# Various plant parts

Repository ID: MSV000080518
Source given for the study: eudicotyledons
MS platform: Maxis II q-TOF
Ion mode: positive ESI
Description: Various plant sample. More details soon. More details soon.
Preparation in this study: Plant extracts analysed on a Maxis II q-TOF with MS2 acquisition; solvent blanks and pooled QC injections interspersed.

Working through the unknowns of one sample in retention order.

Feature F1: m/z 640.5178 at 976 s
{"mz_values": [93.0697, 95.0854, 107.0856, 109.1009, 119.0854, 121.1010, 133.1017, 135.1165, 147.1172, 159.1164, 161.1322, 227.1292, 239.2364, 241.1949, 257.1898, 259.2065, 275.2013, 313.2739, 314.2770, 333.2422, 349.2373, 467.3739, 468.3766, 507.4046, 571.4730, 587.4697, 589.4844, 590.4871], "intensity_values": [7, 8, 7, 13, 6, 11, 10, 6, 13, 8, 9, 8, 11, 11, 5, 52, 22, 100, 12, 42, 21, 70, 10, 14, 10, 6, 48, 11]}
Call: Best ion formula, uncertain: C37H70NO7+. This ion alone may not settle the call.

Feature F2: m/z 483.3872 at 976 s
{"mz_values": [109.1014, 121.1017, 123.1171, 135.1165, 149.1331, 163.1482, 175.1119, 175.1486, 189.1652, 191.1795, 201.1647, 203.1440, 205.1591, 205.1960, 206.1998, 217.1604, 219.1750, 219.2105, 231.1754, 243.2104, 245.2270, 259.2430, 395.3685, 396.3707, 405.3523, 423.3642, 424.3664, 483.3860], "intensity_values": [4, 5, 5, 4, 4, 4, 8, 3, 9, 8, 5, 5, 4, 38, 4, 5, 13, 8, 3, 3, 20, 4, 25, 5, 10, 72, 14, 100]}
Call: C32H51O3+; most likely C32H50O3 as [M+H]+. No structure assigned.

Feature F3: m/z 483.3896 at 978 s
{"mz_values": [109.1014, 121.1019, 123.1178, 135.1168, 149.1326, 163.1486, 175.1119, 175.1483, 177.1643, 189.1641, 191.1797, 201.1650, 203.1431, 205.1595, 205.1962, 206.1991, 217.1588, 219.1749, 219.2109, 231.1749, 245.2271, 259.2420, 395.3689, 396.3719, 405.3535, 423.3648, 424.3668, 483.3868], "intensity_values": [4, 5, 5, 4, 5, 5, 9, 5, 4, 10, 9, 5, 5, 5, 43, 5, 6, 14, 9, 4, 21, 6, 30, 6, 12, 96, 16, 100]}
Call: Candidate ion formulas, none certain: C29H55O3S+ (88% of fragment height). The first would be C29H54O3S as [M+H]+. Mass differences fit C2H4O2 to 423.3648.

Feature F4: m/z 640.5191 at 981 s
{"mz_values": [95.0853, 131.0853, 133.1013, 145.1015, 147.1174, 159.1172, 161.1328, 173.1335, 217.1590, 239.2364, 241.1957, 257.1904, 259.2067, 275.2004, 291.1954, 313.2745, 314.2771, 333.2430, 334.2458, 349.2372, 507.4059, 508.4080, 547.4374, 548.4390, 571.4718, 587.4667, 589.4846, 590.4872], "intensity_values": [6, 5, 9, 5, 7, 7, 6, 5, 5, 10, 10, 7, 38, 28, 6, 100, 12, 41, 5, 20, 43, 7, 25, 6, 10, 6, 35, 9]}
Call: Candidate ion formulas, none certain: C37H70NO7+ (93% of fragment height). Small ions: 159.1172 C12H15+, 147.1174 C11H15+, 95.0853 C7H11+.

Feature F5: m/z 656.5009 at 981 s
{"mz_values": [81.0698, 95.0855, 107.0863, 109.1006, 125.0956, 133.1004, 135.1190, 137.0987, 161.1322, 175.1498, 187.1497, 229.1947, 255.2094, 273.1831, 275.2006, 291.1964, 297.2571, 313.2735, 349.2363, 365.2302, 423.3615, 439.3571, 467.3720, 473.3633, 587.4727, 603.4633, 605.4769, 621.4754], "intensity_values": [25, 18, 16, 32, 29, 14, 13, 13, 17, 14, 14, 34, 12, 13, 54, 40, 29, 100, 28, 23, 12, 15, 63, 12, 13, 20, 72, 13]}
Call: Small ions: 109.1006 C8H13+, 95.0855 C7H11+, 81.0698 C6H9+.

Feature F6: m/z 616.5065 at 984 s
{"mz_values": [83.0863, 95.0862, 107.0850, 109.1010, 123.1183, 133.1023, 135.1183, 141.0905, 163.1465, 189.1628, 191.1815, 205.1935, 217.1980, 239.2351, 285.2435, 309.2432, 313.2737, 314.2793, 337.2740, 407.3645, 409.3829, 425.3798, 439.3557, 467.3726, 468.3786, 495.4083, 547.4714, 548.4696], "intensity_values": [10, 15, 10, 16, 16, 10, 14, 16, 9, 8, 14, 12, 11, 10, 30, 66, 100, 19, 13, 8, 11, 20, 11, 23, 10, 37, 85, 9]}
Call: Small ions: 109.1010 C8H13+, 107.0850 C8H11+, 95.0862 C7H11+.

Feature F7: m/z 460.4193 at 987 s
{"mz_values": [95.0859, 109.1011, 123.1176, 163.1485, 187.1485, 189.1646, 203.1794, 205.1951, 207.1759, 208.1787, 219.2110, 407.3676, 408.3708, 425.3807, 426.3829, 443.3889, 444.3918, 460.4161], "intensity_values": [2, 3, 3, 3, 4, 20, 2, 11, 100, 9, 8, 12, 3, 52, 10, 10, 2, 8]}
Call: C30H54NO2+; most likely C30H50O2 as [M+NH4]+. No structure assigned.

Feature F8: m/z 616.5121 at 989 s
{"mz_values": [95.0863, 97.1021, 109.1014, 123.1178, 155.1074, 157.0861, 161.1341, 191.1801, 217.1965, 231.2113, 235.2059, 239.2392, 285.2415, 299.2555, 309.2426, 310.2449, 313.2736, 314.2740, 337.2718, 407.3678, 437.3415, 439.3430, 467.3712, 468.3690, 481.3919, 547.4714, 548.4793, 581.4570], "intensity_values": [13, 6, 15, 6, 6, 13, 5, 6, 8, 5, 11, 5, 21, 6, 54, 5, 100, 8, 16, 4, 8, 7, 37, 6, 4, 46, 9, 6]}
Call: Small ions: 157.0861 C8H13O3+, 109.1014 C8H13+, 95.0863 C7H11+.

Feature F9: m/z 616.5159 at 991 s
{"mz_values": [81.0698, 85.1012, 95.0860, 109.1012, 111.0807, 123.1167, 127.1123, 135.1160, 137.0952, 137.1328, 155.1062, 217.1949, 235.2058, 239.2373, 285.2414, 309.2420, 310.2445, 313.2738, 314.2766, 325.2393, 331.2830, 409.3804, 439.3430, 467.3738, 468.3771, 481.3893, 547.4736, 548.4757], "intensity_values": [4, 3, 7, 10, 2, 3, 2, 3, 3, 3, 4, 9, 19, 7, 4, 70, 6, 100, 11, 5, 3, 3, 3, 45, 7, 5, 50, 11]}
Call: Best ion formula, uncertain: C35H70NO7+.

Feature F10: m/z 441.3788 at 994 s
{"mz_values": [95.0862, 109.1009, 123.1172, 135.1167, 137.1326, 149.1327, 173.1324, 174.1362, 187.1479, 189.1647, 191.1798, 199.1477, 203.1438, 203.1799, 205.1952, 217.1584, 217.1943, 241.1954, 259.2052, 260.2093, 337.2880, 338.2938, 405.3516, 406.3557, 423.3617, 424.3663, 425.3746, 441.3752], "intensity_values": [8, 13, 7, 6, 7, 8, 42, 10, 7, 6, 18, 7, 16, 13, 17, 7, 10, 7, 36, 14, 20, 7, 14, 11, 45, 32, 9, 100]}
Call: Small ions: 173.1324 C13H17+, 109.1009 C8H13+, 95.0862 C7H11+.

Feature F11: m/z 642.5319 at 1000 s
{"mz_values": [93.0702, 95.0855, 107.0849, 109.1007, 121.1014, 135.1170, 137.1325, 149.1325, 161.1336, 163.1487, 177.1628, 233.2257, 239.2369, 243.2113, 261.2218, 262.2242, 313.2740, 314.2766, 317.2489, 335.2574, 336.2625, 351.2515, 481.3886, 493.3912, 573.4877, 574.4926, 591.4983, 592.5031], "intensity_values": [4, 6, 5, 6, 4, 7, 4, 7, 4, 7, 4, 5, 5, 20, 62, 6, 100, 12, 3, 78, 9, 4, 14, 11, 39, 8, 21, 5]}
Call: Small ions: 109.1007 C8H13+, 95.0855 C7H11+.

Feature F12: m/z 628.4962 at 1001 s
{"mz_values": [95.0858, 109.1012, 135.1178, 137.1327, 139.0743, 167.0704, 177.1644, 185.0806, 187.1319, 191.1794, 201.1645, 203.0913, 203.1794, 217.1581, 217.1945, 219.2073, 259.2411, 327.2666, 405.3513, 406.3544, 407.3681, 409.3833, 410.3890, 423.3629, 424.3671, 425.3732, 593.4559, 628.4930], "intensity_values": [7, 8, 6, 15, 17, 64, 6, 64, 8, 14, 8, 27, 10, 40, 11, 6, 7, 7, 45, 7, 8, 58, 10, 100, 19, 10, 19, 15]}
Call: C39H66NO5+; most likely C39H62O5 as [M+NH4]+. No structure assigned.

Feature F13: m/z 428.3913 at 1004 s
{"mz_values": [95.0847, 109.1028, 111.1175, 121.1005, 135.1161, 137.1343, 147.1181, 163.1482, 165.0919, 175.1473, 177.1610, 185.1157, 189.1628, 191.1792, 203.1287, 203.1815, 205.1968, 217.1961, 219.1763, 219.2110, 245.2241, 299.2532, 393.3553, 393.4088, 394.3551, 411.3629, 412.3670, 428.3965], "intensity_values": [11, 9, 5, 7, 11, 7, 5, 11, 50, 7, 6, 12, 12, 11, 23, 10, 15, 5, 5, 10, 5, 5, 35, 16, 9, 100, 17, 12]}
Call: Best ion formula, uncertain: C29H50NO+. This ion alone may not settle the call.

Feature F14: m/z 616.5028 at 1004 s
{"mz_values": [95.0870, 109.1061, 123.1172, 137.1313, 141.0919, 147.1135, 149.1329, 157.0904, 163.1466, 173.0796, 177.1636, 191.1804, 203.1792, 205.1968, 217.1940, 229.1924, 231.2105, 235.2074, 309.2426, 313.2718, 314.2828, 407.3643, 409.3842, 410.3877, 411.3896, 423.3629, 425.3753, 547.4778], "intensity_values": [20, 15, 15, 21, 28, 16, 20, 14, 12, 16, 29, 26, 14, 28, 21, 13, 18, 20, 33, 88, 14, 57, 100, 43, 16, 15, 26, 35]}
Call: Small ions: 141.0919 C8H13O2+.

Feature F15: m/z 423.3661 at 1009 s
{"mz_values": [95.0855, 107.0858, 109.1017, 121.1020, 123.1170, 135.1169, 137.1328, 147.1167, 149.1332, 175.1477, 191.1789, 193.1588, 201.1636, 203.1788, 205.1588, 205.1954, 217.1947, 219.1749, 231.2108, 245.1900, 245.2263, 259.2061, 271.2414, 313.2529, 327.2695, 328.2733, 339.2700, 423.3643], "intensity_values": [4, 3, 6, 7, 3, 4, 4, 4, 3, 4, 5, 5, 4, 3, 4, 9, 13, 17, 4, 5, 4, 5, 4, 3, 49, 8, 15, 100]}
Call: C30H47O+; most likely C30H46O as [M+H]+. No structure assigned.

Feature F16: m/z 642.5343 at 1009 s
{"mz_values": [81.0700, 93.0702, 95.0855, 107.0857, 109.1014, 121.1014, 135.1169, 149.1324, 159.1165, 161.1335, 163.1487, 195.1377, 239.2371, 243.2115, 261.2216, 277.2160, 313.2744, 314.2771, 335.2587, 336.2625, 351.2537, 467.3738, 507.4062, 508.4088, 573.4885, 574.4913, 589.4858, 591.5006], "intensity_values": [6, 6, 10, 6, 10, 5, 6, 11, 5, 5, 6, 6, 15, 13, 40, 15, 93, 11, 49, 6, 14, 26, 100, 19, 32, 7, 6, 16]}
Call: Best ion formula, uncertain: C37H72NO7+.

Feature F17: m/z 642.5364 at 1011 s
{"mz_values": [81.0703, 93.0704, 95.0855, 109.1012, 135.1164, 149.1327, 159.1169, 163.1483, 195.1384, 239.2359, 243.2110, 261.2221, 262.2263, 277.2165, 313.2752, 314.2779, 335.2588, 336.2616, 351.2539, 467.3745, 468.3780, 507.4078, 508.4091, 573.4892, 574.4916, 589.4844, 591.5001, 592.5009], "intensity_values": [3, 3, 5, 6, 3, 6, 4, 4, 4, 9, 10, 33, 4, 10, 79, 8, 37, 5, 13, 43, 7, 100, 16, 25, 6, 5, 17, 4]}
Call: Best ion formula, uncertain: C37H72NO7+. This scan alone may not settle the call.

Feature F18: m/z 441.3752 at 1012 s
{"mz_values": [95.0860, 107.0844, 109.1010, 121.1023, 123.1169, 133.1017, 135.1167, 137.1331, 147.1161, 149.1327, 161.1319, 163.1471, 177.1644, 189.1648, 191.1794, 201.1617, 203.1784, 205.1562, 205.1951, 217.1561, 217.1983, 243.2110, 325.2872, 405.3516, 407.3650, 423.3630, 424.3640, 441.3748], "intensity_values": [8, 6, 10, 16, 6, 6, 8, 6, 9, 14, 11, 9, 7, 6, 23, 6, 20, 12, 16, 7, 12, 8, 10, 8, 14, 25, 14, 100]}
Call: Composition C30H49O2+; not identified further. Likely class: Prenol lipids. This scan alone may not settle the call.

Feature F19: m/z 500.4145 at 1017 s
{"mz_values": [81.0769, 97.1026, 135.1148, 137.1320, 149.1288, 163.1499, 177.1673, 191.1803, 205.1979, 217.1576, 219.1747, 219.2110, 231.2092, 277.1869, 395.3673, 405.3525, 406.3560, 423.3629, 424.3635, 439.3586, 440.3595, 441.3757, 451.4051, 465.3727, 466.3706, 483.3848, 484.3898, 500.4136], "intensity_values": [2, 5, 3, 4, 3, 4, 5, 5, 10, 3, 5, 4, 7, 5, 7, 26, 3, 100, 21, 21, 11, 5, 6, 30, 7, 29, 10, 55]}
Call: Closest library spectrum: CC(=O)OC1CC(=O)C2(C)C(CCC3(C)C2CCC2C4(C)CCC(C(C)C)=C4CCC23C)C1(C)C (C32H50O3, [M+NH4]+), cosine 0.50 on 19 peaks; too weak to name it. Candidate ion formulas, none certain: C32H54NO3+ (64% of fragment height); C29H58NO3S+ (55% of fragment height). Mass differences fit NH3 to 483.3848.
